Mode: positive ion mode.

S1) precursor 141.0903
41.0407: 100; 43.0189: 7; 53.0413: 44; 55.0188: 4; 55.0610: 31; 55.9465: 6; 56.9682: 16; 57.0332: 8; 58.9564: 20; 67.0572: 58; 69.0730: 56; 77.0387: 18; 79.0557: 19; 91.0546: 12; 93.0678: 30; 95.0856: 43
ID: Composition C8H13O2+; not identified further. Some main peaks are unassigned, so the spectrum may be mixed. RT 2.4 min.

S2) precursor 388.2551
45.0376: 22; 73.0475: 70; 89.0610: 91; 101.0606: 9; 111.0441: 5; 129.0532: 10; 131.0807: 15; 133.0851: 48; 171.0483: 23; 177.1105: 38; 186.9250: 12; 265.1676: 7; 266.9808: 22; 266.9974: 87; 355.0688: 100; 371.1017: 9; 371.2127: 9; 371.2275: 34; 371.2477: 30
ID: Tentative composition C16H38NO9+. This scan alone may not settle the call. RT 2.2 min.

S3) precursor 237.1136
55.9381: 5; 57.0724: 7; 77.0396: 16 <C6H5+>; 84.9590: 18; 91.0630: 4; 92.0292: 4; 93.0340: 5 <C6H5O+>; 93.0700: 14 <C7H9+>; 100.9905: 4; 101.9573: 10; 114.9515: 6; 114.9909: 6; 120.0256: 5; 120.0875: 5; 121.0281: 18 <C7H5O2+>; 130.9255: 10; 132.9050: 10; 133.0269: 8; 135.0423: 13; 135.1187: 5 <C10H15+>; 136.9193: 12; 145.0165: 5; 149.0259: 60; 160.9109: 8; 163.0393: 100 <C9H7O3+ (loss of C4H10O)>; 165.8983: 10; 175.0019: 7; 195.9086: 6
ID: Likely formula C13H16O4 ([M+H]+, ion C13H17O4+). Confidence 0.83. RT 1.2 min.
Chance of each structure for C13H16O4 [M+H]+: Butyl methyl phthalate, CCCCOC(=O)c1ccccc1C(=O)OC 11%; Monopentyl Phthalate, CCCCCOC(=O)c1ccccc1C(=O)O 3%; none of these 86%

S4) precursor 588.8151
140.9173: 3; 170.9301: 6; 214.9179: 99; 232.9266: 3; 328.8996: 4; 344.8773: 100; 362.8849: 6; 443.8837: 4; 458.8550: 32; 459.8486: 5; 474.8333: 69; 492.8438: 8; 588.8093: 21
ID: Likely inorganic or metal-containing ion. Confidence 0.80. RT 0.6 min.

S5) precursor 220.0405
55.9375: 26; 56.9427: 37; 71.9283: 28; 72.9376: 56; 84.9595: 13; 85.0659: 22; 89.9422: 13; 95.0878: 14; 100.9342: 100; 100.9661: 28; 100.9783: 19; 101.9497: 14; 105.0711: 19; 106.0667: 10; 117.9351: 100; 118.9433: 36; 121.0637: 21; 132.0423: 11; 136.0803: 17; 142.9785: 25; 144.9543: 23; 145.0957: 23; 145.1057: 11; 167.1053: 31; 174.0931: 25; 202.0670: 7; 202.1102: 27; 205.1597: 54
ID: Likely inorganic or metal-containing ion. This scan alone may not settle the call. Confidence 0.77. RT 2.3 min.

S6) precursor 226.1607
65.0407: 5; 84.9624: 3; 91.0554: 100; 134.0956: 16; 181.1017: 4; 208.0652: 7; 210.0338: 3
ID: Tentative formulas, best first: C16H20N+ 0.64. The first would be C16H19N as [M+H]+. Assuming C16H20N+: peaks explained: 181.1017 C14H13+, 134.0956 C9H12N+, 91.0554 C7H7+. RT 2.6 min.

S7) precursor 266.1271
82.0293: 5 <C4H4NO+>; 119.0251: 6; 122.0336: 5; 126.0681: 4; 136.0482: 7; 150.0671: 5 <C7H8N3O+>; 164.0483: 6; 165.0782: 5 <C7H9N4O+>; 175.0618: 28 <C8H7N4O+ (loss of C3H9NO2)>; 177.0451: 4; 177.0764: 7 <C8H9N4O+ (loss of C3H7NO2)>; 178.0859: 4; 191.0618: 5; 202.0700: 3; 203.0560: 20 <C9H7N4O2+ (loss of C2H9NO)>; 205.0946: 6; 206.1004: 14; 206.1084: 3; 217.0947: 5; 218.1025: 5 <C10H12N5O+ (loss of CH4O2)>; 220.0620: 4; 234.0993: 100 <C10H12N5O2+ (loss of CH4O)>; 266.1255: 46 <C11H16N5O3+ (precursor)>
ID: Likely formula C11H15N5O3 ([M+H]+, ion C11H16N5O3+). Confidence 0.82. RT 2.2 min.

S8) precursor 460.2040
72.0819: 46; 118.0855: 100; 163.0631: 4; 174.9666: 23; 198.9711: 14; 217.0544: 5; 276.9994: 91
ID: Fragments with one fitting formula: 118.0855 C5H12NO2+, 72.0819 C4H10N+. RT 0.8 min.

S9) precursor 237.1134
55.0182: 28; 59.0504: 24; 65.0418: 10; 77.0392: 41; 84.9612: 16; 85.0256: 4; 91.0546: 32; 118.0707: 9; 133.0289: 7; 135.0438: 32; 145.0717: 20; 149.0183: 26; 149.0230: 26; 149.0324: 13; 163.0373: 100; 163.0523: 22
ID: Likely formula C13H16O4 ([M+H]+, ion C13H17O4+). Some main peaks are unassigned, so the spectrum may be mixed. RT 2.3 min.

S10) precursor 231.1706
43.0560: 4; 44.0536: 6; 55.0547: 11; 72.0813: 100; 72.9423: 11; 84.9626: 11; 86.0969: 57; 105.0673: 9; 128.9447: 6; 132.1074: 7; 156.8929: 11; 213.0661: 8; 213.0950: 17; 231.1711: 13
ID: Fragments with one fitting formula: 86.0969 C5H12N+, 72.0813 C4H10N+, 55.0547 C4H7+. Possible markers: 86.0969 (leucine or isoleucine immonium). Tentative formulas, best first: C11H23N2O3+ 0.42. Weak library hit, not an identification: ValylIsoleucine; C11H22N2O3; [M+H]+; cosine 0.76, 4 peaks. RT 2.2 min.

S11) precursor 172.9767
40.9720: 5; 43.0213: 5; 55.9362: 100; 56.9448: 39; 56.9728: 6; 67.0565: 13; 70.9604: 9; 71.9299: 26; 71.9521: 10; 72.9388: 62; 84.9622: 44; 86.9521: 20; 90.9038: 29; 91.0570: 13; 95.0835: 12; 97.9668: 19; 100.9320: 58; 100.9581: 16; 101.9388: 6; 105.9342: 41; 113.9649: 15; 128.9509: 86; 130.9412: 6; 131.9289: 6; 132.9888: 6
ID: Likely inorganic or metal-containing ion. Confidence 0.80. RT 0.9 min.

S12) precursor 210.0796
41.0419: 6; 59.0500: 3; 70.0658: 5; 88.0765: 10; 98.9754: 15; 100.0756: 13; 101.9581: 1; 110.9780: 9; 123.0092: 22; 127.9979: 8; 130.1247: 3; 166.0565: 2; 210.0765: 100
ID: Fragments with one fitting formula: 88.0765 C4H10NO+, 70.0658 C4H8N+, 59.0500 C3H7O+. Possible markers: 70.0658 (proline immonium). RT 0.7 min.

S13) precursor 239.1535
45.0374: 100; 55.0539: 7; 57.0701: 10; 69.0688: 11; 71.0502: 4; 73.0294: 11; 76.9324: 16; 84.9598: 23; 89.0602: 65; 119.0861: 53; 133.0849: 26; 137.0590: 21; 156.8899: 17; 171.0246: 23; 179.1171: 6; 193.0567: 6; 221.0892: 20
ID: Fragments with one fitting formula: 119.0861 C9H11+, 89.0602 C4H9O2+, 69.0688 C5H9+, 57.0701 C4H9+, 55.0539 C4H7+. Possible markers: 89.0602 (polyethylene glycol unit). RT 2.2 min.

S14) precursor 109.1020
41.0424: 61; 43.0554: 10 <C3H7+ (loss of C5H6)>; 50.0188: 11; 51.0247: 11; 53.0408: 14; 54.9404: 4; 55.0565: 40; 65.0402: 32 <C5H5+ (loss of C3H8)>; 66.0464: 16; 67.0554: 100 <C5H7+ (loss of C3H6)>; 77.0397: 51; 79.0555: 80 <C6H7+ (loss of C2H6)>; 81.0699: 44 <C6H9+ (loss of C2H4)>; 91.0570: 16; 93.0475: 4; 94.0428: 7; 94.0803: 4; 109.1011: 36 <C8H13+ (precursor)>
ID: Tentative composition C8H13+. Possibly formed in the source. Confidence 0.81. RT 2.8 min.

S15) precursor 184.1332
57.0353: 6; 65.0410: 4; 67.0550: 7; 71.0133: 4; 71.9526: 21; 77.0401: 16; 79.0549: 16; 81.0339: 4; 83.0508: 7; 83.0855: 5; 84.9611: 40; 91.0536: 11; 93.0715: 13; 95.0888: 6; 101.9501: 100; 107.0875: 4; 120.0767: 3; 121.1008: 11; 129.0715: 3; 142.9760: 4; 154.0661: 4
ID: Composition C10H18NO2+; not identified further. Some main peaks are unassigned, so the spectrum may be mixed. RT 3.0 min.

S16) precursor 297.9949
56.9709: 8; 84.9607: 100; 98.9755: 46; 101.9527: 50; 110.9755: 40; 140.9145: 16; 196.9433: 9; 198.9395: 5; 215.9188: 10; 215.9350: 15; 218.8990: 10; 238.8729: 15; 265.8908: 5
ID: Likely inorganic or metal-containing ion. This scan alone may not settle the call. Confidence 0.78. RT 0.6 min.

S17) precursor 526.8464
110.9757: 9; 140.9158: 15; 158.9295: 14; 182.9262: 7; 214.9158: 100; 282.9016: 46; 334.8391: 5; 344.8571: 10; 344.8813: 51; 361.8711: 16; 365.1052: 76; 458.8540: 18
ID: Likely inorganic or metal-containing ion. Confidence 0.80. RT 0.6 min.

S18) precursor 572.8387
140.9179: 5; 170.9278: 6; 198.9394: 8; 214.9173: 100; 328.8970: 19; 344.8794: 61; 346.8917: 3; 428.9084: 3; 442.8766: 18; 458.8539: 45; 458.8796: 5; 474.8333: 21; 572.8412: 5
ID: Likely inorganic or metal-containing ion. Confidence 0.80. RT 0.6 min.

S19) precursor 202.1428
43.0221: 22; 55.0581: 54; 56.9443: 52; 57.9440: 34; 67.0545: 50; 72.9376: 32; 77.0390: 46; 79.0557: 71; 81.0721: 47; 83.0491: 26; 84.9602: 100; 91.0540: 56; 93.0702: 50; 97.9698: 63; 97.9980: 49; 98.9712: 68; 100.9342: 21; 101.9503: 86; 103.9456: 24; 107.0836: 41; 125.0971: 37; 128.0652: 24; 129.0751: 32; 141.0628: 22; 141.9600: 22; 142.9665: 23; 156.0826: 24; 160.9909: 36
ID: Fragments with one fitting formula: 67.0545 C5H7+. RT 2.4 min.

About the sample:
Source given for the study: unidentified soil organisms
Mass spectrometer: TripleTOF 5600
This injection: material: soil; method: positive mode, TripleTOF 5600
Title: Nitrogen deposition soil samples
Tags: untargeted soil metabolomics
